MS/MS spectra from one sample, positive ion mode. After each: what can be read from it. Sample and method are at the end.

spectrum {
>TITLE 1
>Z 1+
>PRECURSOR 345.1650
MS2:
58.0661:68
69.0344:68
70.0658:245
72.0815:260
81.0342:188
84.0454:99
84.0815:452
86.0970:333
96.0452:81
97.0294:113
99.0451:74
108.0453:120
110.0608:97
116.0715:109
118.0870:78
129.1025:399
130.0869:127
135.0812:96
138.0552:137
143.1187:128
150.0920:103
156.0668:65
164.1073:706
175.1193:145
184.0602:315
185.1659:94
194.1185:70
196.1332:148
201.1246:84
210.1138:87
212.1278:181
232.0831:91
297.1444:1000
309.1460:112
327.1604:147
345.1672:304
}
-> Small ions: 164.1073 C10H14NO+, 150.0920 C9H12NO+, 143.1187 C7H15N2O+, 138.0552 C7H8NO2+, 135.0812 C9H11O+, 130.0869 C6H12NO2+, 129.1025 C6H13N2O+, 118.0870 C5H12NO2+, 86.0970 C5H12N+. Often a marker: 86.0970 (leucine or isoleucine immonium); isomers are possible. No confident formula. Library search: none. RT 25 s.

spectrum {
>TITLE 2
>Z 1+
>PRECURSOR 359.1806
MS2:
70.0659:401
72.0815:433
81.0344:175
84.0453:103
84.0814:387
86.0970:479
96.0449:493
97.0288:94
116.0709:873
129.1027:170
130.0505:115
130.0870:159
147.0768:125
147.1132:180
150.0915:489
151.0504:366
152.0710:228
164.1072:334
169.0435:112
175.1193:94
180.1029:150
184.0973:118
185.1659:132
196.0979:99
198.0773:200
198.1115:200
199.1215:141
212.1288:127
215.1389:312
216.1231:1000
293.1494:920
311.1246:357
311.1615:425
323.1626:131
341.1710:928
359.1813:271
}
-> Likely formula C16H26N2O7 ([M+H]+, ion C16H27N2O7+). A better scan would help confirm this. (p = 0.76). RT 27 s.
Assigned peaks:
  359.1813 = C16H27N2O7+ (precursor)
  341.1710 = C16H25N2O6+
  311.1615 = C15H23N2O5+
  311.1246 = C14H19N2O6+
  293.1494 = C15H21N2O4+
  216.1231 = C10H18NO4+
  215.1389 = C10H19N2O3+
  212.1288 = C11H18NO3+
  198.0773 = C9H12NO4+
  196.0979 = C10H14NO3+
  185.1659 = C10H21N2O+
  184.0973 = C9H14NO3+
  180.1029 = C10H14NO2+
  164.1072 = C10H14NO+
  152.0710 = C8H10NO2+
  151.0504 = C7H7N2O2+
  150.0915 = C9H12NO+
  147.1132 = C6H15N2O2+
  147.0768 = C5H11N2O3+
  130.0870 = C6H12NO2+
  130.0505 = C5H8NO3+
  129.1027 = C6H13N2O+
  116.0709 = C5H10NO2+
  97.0288 = C5H5O2+
  96.0449 = C5H6NO+
  86.0970 = C5H12N+
  84.0814 = C5H10N+
  84.0453 = C4H6NO+
  81.0344 = C5H5O+
  72.0815 = C4H10N+
  70.0659 = C4H8N+

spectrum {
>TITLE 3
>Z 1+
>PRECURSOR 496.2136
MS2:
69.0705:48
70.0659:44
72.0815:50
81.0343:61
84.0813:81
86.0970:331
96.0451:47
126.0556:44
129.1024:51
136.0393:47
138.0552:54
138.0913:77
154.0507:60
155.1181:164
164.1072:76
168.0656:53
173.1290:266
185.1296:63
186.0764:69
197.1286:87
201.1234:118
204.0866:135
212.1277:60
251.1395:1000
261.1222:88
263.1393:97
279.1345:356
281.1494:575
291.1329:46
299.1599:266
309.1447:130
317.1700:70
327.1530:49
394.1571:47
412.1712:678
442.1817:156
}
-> Ion formula probably C19H34N3O12+. (p = 0.55). RT 28 s.
Assigned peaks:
  442.1817 = C19H28N3O9+
  412.1712 = C18H26N3O8+
  299.1599 = C14H23N2O5+
  281.1494 = C14H21N2O4+
  263.1393 = C14H19N2O3+
  251.1395 = C13H19N2O3+
  212.1277 = C11H18NO3+
  204.0866 = C8H14NO5+
  201.1234 = C9H17N2O3+
  197.1286 = C10H17N2O2+
  186.0764 = C8H12NO4+
  185.1296 = C9H17N2O2+
  173.1290 = C8H17N2O2+
  168.0656 = C8H10NO3+
  164.1072 = C10H14NO+
  155.1181 = C8H15N2O+
  154.0507 = C7H8NO3+
  138.0913 = C8H12NO+
  138.0552 = C7H8NO2+
  136.0393 = C7H6NO2+
  129.1024 = C6H13N2O+
  126.0556 = C6H8NO2+
  96.0451 = C5H6NO+
  86.0970 = C5H12N+
  84.0813 = C5H10N+
  81.0343 = C5H5O+
  72.0815 = C4H10N+
  70.0659 = C4H8N+
  69.0705 = C5H9+

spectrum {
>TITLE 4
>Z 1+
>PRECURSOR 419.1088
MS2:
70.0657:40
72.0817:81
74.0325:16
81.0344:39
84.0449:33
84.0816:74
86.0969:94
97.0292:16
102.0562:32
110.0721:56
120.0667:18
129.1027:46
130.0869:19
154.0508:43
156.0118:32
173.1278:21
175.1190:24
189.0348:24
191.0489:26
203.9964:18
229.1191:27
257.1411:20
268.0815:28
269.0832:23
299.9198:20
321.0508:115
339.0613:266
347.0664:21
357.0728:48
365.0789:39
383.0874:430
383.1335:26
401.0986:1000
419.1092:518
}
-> Neutral losses: H2O to 401.0986, 2 H2O to 383.0874. Ranked ion formulas (unconfirmed): C19H19N2O9+ (score 0.89, explains 67%). Top candidate: [M+H]+ of C19H18N2O9. If C19H19N2O9+: assigned ions: 401.0986 C19H17N2O8+, 383.0874 C19H15N2O7+, 357.0728 C17H13N2O7+, 339.0613 C17H11N2O6+, 321.0508 C17H9N2O5+, 154.0508 C7H8NO3+, 86.0969 C5H12N+, 84.0816 C5H10N+, 72.0817 C4H10N+. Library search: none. RT 29 s.

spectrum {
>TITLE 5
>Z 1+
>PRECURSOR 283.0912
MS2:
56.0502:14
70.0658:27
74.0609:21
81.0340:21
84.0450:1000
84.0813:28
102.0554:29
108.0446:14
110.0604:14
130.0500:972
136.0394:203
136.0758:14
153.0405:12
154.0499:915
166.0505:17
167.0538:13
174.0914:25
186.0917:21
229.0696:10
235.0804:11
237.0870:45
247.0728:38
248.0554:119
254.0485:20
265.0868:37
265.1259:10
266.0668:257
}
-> Likely formula C12H14N2O6 ([M+H]+, ion C12H15N2O6+). (p = 1.00). RT 29 s.
Chance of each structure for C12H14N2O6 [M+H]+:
  NC(CCC(=O)Nc1ccc(O)c(C(=O)O)c1)C(=O)O (0.06)
  NC(CCC(=O)Nc1cc(C(=O)O)ccc1O)C(=O)O (in silico) (0.04)
  none of these (0.90)
Assigned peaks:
  266.0668 = C12H12NO6+
  248.0554 = C12H10NO5+
  237.0870 = C11H13N2O4+
  154.0499 = C7H8NO3+
  136.0394 = C7H6NO2+
  130.0500 = C5H8NO3+
  84.0450 = C4H6NO+

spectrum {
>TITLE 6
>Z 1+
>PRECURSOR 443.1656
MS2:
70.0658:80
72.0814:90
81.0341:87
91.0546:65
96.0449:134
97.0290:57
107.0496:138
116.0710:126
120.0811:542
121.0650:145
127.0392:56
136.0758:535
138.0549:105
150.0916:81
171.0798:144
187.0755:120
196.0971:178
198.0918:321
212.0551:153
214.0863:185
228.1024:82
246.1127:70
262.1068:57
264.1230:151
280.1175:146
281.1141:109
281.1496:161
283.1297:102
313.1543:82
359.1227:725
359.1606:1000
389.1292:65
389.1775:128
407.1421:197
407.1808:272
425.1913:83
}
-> Neutral losses: C6H10O5 to 281.1141. Small ions: 150.0916 C9H12NO+, 138.0549 C7H8NO2+, 136.0758 C8H10NO+, 127.0392 C6H7O3+, 121.0650 C8H9O+, 120.0811 C8H10N+, 116.0710 C5H10NO2+, 107.0496 C7H7O+, 97.0290 C5H5O2+, 96.0449 C5H6NO+, 91.0546 C7H7+, 81.0341 C5H5O+, 72.0814 C4H10N+. Often a marker: 136.0758 (tyrosine immonium), 120.0811 (phenylalanine immonium); isomers are possible. No confident formula. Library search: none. RT 30 s.

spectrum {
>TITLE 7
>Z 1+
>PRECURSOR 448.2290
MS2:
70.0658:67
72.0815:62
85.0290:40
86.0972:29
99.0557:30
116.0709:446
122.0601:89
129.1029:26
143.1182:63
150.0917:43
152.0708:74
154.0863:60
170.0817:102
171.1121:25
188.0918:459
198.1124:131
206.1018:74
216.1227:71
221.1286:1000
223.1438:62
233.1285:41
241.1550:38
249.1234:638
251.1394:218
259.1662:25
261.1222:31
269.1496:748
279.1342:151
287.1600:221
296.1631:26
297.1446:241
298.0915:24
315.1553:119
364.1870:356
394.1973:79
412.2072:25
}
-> Likely formula C19H33N3O9 ([M+H]+, ion C19H34N3O9+). (p = 0.87). RT 33 s.
Chance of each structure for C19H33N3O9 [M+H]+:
  CC(NC(=O)C(NCC(=O)C(O)C(O)C(O)CO)C(C)C)C(=O)N1CCCC1C(=O)O (in silico) (0.18)
  none of these (0.82)
Assigned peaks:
  394.1973 = C19H28N3O6+
  364.1870 = C18H26N3O5+
  315.1553 = C14H23N2O6+
  297.1446 = C14H21N2O5+
  287.1600 = C13H23N2O5+
  269.1496 = C13H21N2O4+
  251.1394 = C13H19N2O3+
  233.1285 = C13H17N2O2+
  223.1438 = C12H19N2O2+
  221.1286 = C12H17N2O2+
  216.1227 = C10H18NO4+
  206.1018 = C8H16NO5+
  198.1124 = C10H16NO3+
  188.0918 = C8H14NO4+
  170.0817 = C8H12NO3+
  154.0863 = C8H12NO2+
  152.0708 = C8H10NO2+
  150.0917 = C9H12NO+
  143.1182 = C7H15N2O+
  122.0601 = C7H8NO+
  116.0709 = C5H10NO2+
  72.0815 = C4H10N+
  70.0658 = C4H8N+

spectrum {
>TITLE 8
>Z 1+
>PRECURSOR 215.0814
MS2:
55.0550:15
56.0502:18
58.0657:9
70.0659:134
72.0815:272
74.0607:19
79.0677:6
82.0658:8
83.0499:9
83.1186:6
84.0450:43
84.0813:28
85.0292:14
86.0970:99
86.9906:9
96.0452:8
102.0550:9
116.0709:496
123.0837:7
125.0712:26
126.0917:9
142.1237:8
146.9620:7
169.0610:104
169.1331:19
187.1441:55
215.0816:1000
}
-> Ion formula probably C12H11N2O2+. RT 35 s.

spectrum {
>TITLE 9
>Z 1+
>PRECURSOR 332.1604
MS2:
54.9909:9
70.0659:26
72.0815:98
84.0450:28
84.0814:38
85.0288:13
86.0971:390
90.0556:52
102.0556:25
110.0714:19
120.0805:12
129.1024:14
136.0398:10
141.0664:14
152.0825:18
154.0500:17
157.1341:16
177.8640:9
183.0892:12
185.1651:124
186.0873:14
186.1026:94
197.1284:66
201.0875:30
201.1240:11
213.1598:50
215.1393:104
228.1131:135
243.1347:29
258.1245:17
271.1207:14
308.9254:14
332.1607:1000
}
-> Neutral losses: C6H10O4 to 186.1026. Small ions: 102.0556 C4H8NO2+, 90.0556 C3H8NO2+, 86.0971 C5H12N+, 84.0814 C5H10N+, 84.0450 C4H6NO+. Often a marker: 86.0971 (leucine or isoleucine immonium); isomers are possible. No confident formula. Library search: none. RT 36 s.

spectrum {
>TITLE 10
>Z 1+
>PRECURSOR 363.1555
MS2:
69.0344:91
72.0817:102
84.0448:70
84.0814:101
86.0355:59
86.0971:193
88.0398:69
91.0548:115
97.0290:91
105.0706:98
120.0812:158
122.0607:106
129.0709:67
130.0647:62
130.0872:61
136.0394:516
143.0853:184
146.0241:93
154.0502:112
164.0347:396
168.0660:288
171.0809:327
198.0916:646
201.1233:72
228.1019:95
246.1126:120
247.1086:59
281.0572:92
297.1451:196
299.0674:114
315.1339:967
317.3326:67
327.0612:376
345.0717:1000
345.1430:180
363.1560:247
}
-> Small ions: 168.0660 C8H10NO3+, 154.0502 C7H8NO3+, 122.0607 C7H8NO+, 120.0812 C8H10N+, 97.0290 C5H5O2+, 91.0548 C7H7+, 88.0398 C3H6NO2+, 84.0814 C5H10N+, 84.0448 C4H6NO+. Often a marker: 120.0812 (phenylalanine immonium); isomers are possible. No confident formula. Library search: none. RT 39 s.

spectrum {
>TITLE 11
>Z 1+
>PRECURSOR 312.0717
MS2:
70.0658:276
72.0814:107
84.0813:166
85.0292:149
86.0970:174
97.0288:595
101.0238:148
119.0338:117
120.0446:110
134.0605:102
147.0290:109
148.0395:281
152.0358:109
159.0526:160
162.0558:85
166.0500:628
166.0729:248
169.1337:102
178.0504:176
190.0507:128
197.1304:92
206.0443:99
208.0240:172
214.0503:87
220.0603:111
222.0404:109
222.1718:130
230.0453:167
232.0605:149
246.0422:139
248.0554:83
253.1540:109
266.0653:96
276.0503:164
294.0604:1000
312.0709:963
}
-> Ion formula C13H14NO8+; adduct and structure open. (p = 0.92). RT 40 s.
Chance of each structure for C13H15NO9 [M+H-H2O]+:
  O=C(O)c1cc(NC(=O)C2OC(O)C(O)C(O)C2O)ccc1O (0.23)
  O=CC(O)C(O)C(O)C(O)C(=O)Nc1ccc(O)c(C(=O)O)c1 (in silico) (0.10)
  none of these (0.67)
Assigned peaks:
  312.0709 = C13H14NO8+ (precursor)
  276.0503 = C13H10NO6+
  248.0554 = C12H10NO5+
  232.0605 = C12H10NO4+
  230.0453 = C12H8NO4+
  222.0404 = C10H8NO5+
  220.0603 = C11H10NO4+
  214.0503 = C12H8NO3+
  208.0240 = C9H6NO5+
  206.0443 = C10H8NO4+
  190.0507 = C10H8NO3+
  178.0504 = C9H8NO3+
  166.0500 = C8H8NO3+
  162.0558 = C9H8NO2+
  148.0395 = C8H6NO2+
  147.0290 = C5H7O5+
  134.0605 = C8H8NO+
  120.0446 = C7H6NO+
  119.0338 = C4H7O4+
  101.0238 = C4H5O3+
  97.0288 = C5H5O2+
  85.0292 = C4H5O2+
  84.0813 = C5H10N+
  70.0658 = C4H8N+

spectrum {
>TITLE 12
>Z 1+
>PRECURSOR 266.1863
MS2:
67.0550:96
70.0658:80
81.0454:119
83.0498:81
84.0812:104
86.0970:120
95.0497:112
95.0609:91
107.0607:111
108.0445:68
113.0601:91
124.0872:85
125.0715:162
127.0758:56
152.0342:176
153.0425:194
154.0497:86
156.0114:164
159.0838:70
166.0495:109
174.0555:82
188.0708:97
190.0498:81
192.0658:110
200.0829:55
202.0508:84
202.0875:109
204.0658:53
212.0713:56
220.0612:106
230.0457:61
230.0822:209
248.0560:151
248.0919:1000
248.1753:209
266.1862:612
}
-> Ion formula C14H24N3O2+; adduct and structure open. Another ion of the same compound would help confirm this. RT 40 s.

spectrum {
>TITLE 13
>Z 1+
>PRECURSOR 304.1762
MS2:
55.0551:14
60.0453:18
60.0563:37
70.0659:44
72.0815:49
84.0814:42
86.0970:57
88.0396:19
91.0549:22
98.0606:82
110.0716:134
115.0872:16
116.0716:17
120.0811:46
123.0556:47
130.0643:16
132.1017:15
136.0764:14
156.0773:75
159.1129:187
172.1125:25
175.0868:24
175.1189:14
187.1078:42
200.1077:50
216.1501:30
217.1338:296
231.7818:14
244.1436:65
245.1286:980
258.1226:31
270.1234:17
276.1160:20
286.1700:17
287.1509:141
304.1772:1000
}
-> [M+H]+ of C15H21N5O2; probably N=C(N)NCCCC1NC(=O)C(Cc2ccccc2)NC1=O or a near isomer. Likely class: Carboxylic acids and derivatives. (p = 0.73). RT 41 s.
Chance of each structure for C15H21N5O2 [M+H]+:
  N=C(N)NCCCC1NC(=O)C(Cc2ccccc2)NC1=O (0.73)
  none of these (0.27)
Assigned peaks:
  304.1772 = C15H22N5O2+ (precursor)
  287.1509 = C15H19N4O2+
  245.1286 = C14H17N2O2+
  217.1338 = C13H17N2O+
  200.1077 = C13H14NO+
  159.1129 = C7H15N2O2+
  156.0773 = C6H10N3O2+
  123.0556 = C6H7N2O+
  120.0811 = C8H10N+
  110.0716 = C5H8N3+
  98.0606 = C5H8NO+
  86.0970 = C5H12N+
  84.0814 = C5H10N+
  72.0815 = C4H10N+
  70.0659 = C4H8N+

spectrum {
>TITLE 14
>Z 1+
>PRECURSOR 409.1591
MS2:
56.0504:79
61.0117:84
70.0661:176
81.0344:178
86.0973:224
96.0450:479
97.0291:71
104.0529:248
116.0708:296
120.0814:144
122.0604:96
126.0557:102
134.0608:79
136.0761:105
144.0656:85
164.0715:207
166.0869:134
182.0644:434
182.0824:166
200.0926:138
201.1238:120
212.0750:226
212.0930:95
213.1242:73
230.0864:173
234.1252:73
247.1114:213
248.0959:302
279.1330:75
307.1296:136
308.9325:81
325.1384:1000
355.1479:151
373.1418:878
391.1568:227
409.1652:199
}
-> Small ions: 166.0869 C9H12NO2+, 144.0656 C6H10NO3+, 136.0761 C8H10NO+, 122.0604 C7H8NO+, 120.0814 C8H10N+, 116.0708 C5H10NO2+, 96.0450 C5H6NO+. No confident formula. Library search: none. RT 42 s.

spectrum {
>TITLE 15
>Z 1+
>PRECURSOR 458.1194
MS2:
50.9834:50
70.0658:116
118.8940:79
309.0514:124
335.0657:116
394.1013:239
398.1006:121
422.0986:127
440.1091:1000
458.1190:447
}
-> Neutral losses: H2O to 440.1091, 2 H2O to 422.0986. Ranked ion formulas (unconfirmed): C21H20N3O9+ (score 0.82, explains 68%). Top candidate: [M+H]+ of C21H19N3O9. If C21H20N3O9+: assigned ions: 440.1091 C21H18N3O8+, 422.0986 C21H16N3O7+, 309.0514 C16H9N2O5+, 70.0658 C4H8N+. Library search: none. RT 42 s.

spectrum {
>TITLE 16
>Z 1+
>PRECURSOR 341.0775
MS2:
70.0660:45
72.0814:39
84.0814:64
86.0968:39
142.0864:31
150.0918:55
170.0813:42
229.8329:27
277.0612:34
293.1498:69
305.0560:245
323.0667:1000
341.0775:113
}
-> Ion formula probably C17H13N2O6+. (p = 0.60). RT 43 s.
Chance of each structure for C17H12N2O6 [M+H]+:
  Nc1[nH]c(=O)c(C(=O)O)c(-c2c(O)ccc3ccccc23)c1C(=O)O (0.06)
  O=C(O)c1cccc(Nc2c(Nc3ccccc3O)c(=O)c2=O)c1O (0.05)
  none of these (0.89)
Assigned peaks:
  341.0775 = C17H13N2O6+ (precursor)
  323.0667 = C17H11N2O5+
  305.0560 = C17H9N2O4+

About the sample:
Organism or sample type: Homo sapiens
MS platform: Q Exactive
Study design: Pilot study of an anti-inflammatory diet in patients with active rheumatoid arthritis. Plasma and fecal samples were collected from each patient at three time points (T1, T2, T3) during the diet. Food items and blanks were also run.
Time: visit T1
Method: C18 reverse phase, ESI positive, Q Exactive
Clinical group: rheumatoid arthritis
Treatment: anti-inflammatory diet
Extract: methanol-water (1:1)
Material: feces
Dataset: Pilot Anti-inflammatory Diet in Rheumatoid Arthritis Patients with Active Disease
